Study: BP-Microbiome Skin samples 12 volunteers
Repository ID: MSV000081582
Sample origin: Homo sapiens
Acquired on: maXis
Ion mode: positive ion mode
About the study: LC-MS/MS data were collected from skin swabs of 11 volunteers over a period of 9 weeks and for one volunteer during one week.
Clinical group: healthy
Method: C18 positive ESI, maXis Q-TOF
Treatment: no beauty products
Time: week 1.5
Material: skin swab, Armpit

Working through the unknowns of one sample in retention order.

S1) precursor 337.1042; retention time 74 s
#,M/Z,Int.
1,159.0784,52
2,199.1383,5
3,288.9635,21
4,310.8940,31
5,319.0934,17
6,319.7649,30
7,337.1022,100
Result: Ion formula probably C18H18NaO5+. Another ion of the same compound would help confirm this.

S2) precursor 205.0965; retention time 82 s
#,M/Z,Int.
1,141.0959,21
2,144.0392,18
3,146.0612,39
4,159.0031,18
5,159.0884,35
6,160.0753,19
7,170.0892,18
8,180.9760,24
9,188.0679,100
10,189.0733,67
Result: Likely formula C11H12N2O2 ([M+H]+, ion C11H13N2O2+). Much of the strong signal is not assigned to this ion.

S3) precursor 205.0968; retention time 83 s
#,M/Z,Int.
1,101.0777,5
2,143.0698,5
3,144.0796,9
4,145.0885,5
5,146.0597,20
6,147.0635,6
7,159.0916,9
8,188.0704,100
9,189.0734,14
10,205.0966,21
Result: Likely Tryptophan, NC(Cc1c[nH]c2ccccc12)C(=O)O (C11H12N2O2, [M+H]+). Class: Indoles and derivatives. This scan alone may not settle the call.
Peaks: 144.0796 = C10H10N+ (CH3NO2 lost); 146.0597 = C9H8NO+ (C2H5NO lost); 159.0916 = C10H11N2+ tryptophan immonium; 188.0704 = C11H10NO2+ (NH3 lost); 205.0966 = C11H13N2O2+ precursor
Ranked candidates for C11H12N2O2 [M+H]+: 0.72 Tryptophan, NC(Cc1c[nH]c2ccccc12)C(=O)O; 0.28 other

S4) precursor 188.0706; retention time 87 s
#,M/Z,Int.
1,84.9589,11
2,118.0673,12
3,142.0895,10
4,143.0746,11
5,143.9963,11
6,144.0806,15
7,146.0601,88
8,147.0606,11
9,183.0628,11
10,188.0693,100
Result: The ion is C11H10NO2+.

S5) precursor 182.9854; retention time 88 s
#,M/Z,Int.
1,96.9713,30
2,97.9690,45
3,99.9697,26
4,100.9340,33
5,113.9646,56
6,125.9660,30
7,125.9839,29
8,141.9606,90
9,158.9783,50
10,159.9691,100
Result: Reads as inorganic or metal-containing ion. This scan alone may not settle the call.

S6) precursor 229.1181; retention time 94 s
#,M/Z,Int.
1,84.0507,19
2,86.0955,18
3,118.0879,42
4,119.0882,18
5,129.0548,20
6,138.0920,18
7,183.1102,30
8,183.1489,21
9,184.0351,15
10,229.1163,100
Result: The ion is C10H17N2O4+. This scan alone may not settle the call.

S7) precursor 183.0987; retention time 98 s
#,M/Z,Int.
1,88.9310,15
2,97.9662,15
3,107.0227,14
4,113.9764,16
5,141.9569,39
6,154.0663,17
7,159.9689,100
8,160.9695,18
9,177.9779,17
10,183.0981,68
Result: Reads as inorganic or metal-containing ion. This scan alone may not settle the call.

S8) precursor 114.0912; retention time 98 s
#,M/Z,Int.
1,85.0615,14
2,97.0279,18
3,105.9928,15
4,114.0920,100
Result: Ion formula probably C6H12NO+.

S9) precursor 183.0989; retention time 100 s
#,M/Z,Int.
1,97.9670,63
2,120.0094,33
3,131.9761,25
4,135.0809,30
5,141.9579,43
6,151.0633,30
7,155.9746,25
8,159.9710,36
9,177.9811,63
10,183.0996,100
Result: Reads as inorganic or metal-containing ion. This scan alone may not settle the call.

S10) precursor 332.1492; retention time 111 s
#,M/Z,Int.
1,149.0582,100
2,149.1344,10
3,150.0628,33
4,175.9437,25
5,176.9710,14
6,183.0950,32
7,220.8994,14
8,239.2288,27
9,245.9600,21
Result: Ion formula probably C18H22NO5+. Much of the strong signal is not assigned to this ion.

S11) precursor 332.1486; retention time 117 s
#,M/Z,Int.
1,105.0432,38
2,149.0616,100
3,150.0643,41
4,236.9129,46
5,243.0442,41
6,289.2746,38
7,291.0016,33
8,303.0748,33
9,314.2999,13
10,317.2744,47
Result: Ion formula probably C18H22NO5+. This scan alone may not settle the call. Much of the strong signal is not assigned to this ion.

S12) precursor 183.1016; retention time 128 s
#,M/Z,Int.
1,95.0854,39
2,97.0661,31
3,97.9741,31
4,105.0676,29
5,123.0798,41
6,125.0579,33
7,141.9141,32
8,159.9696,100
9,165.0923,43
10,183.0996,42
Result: Likely formula C10H14O3 ([M+H]+, ion C10H15O3+). Much of the strong signal is not assigned to this ion.

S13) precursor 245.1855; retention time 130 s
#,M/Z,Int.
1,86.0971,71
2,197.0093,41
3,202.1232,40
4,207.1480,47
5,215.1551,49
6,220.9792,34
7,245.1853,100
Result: The ion is C12H25N2O3+. This scan alone may not settle the call.

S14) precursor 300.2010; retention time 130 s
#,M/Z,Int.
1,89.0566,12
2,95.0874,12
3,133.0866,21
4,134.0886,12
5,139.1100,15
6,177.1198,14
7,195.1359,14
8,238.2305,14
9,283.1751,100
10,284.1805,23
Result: The ion is C12H30NO7+. This scan alone may not settle the call.

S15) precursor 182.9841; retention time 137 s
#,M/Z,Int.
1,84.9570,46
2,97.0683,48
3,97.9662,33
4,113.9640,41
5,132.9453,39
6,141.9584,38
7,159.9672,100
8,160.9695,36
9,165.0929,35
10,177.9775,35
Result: Reads as inorganic or metal-containing ion. This scan alone may not settle the call.

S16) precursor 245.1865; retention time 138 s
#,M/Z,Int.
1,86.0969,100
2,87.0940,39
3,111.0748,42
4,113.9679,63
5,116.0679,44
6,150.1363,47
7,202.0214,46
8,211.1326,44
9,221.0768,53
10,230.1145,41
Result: Ion formula probably C12H25N2O3+. This scan alone may not settle the call. Much of the strong signal is not assigned to this ion.

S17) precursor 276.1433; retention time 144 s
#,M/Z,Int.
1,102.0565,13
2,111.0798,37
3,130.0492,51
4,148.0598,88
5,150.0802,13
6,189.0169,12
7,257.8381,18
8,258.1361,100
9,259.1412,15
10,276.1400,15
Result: The ion is C12H22NO6+. This scan alone may not settle the call.

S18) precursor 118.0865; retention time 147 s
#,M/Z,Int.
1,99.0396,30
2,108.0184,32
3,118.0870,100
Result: Ion formula probably C5H12NO2+. This scan alone may not settle the call.

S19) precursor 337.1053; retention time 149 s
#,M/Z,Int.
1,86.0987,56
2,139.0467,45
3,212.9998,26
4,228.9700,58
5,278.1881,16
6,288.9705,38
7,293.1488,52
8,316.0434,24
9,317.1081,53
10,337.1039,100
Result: Ion formula probably C18H18NaO5+. Another ion of the same compound would help confirm this. Much of the strong signal is not assigned to this ion.

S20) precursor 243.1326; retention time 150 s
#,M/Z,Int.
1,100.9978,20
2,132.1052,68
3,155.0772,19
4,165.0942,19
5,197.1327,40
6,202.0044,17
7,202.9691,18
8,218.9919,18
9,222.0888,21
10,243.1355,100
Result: The ion is C11H19N2O4+. This scan alone may not settle the call. Much of the strong signal is not assigned to this ion.

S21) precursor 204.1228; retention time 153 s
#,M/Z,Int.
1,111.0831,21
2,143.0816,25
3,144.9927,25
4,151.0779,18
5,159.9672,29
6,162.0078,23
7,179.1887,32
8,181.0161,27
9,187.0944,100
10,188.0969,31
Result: Ion formula probably C9H18NO4+. Much of the strong signal is not assigned to this ion.

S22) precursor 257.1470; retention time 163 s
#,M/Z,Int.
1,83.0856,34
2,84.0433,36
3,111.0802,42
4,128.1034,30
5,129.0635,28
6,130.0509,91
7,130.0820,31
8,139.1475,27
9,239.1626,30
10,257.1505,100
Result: Likely formula C12H20N2O4 ([M+H]+, ion C12H21N2O4+). Class: Carboxylic acids and derivatives. This scan alone may not settle the call.
Peaks: 83.0856 = C6H11+; 84.0433 = C4H6NO+; 111.0802 = C7H11O+; 130.0509 = C5H8NO3+; 139.1475 = C10H19+; 257.1505 = C12H21N2O4+ precursor

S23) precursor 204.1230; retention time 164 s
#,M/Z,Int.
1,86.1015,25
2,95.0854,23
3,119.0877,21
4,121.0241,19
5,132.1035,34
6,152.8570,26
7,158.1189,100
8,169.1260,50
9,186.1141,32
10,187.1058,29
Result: The ion is C9H18NO4+. Much of the strong signal is not assigned to this ion.

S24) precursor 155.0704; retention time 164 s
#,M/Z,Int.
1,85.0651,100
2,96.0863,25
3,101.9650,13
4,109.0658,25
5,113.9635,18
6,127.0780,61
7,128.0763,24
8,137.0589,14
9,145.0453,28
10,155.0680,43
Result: The ion is C8H11O3+. This scan alone may not settle the call.

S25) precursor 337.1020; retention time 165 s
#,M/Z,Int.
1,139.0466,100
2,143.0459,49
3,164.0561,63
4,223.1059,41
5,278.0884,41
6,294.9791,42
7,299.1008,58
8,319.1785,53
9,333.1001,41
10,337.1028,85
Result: Ion formula probably C18H18NaO5+. Another ion of the same compound would help confirm this. Much of the strong signal is not assigned to this ion.

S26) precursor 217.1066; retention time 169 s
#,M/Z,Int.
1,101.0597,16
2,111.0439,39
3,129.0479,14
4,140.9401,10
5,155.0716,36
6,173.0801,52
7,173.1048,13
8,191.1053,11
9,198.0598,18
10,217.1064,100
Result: [M+H]+ of C10H16O5; best candidate, uncertain: Lactone G (AA-DEG), O=C1CCCCC(=O)OCCOCCO1. This scan alone may not settle the call.
Peaks: 101.0597 = C5H9O2+; 111.0439 = C6H7O2+; 155.0716 = C8H11O3+ (C2H6O2 lost); 173.0801 = C8H13O4+ (C2H4O lost); 217.1064 = C10H17O5+ precursor
Ranked candidates for C10H16O5 [M+H]+: 0.58 Lactone G (AA-DEG), O=C1CCCCC(=O)OCCOCCO1; 0.42 other

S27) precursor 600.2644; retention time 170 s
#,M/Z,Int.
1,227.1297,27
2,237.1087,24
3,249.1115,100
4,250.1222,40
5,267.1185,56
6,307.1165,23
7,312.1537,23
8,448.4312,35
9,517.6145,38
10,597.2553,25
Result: Ion formula probably C28H42NO13+. Class: Lignan glycosides.
Peaks: 249.1115 = C14H17O4+; 250.1222 = C17H16NO+; 267.1185 = C21H15+; 307.1165 = C16H19O6+

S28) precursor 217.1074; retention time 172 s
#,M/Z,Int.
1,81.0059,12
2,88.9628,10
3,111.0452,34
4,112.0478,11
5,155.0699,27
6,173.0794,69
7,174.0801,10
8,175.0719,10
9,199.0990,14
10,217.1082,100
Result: The ion is C10H17O5+. This scan alone may not settle the call.
Peaks: 111.0452 = C6H7O2+; 155.0699 = C8H11O3+ (C2H6O2 lost); 173.0794 = C8H13O4+ (C2H4O lost); 217.1082 = C10H17O5+ precursor
Ranked candidates: 0.30 Lactone G (AA-DEG), O=C1CCCCC(=O)OCCOCCO1 as [M+H]+; 0.09 bis(2-hydroxyethyl) hexanedioate, O=C(CCCCC(=O)OCCO)OCCO as [M+H-H2O]+; 0.08 6-[2-(2-hydroxyethoxy)ethoxy]-6-oxohexanoic acid, O=C(O)CCCCC(=O)OCCOCCO as [M+H-H2O]+; 0.53 other

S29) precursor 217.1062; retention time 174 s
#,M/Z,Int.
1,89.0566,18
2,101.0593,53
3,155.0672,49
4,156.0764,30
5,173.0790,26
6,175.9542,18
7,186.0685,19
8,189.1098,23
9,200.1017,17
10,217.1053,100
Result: The ion is C10H17O5+. This scan alone may not settle the call.

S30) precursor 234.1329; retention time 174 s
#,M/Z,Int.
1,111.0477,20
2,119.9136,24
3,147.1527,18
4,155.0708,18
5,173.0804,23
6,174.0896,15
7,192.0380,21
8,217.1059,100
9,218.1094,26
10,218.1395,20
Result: Ion formula probably C10H20NO5+.
